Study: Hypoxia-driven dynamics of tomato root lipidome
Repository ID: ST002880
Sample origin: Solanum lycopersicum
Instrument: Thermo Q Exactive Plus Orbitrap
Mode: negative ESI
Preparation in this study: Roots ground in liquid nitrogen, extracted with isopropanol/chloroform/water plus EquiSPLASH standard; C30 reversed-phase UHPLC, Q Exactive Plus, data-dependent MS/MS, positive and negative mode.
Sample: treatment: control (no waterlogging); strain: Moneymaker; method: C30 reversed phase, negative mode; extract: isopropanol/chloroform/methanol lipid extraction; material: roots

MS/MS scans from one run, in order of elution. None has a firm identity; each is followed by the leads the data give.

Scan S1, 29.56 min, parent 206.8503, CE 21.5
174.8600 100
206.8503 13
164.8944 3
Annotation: Reads as inorganic or metal-containing ion.

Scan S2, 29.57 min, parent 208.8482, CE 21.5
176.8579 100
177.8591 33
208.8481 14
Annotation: Reads as inorganic or metal-containing ion.

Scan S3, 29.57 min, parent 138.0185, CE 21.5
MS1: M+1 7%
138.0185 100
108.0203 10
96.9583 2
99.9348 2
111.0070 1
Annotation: Reads as inorganic or metal-containing ion. This scan alone may not settle the call.

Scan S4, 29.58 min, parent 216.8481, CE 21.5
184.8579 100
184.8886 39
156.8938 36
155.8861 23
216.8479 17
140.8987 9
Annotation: Reads as inorganic or metal-containing ion. The spectrum may be mixed.

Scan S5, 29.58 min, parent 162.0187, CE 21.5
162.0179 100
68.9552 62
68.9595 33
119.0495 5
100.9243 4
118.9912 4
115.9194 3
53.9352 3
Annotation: Reads as inorganic or metal-containing ion. The spectrum may be mixed.

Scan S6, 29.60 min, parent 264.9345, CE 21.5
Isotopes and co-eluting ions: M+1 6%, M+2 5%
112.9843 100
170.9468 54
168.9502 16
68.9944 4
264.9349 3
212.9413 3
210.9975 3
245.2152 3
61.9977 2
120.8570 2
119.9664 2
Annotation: Reads as inorganic or metal-containing ion.

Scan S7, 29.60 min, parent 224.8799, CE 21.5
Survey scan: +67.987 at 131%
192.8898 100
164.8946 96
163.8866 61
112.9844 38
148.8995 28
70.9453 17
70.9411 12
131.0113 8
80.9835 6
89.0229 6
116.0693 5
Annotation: Reads as inorganic or metal-containing ion.

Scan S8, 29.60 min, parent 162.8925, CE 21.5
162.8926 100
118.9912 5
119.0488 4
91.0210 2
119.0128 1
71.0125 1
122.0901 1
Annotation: Reads as inorganic or metal-containing ion. This scan alone may not settle the call. The spectrum may be mixed.
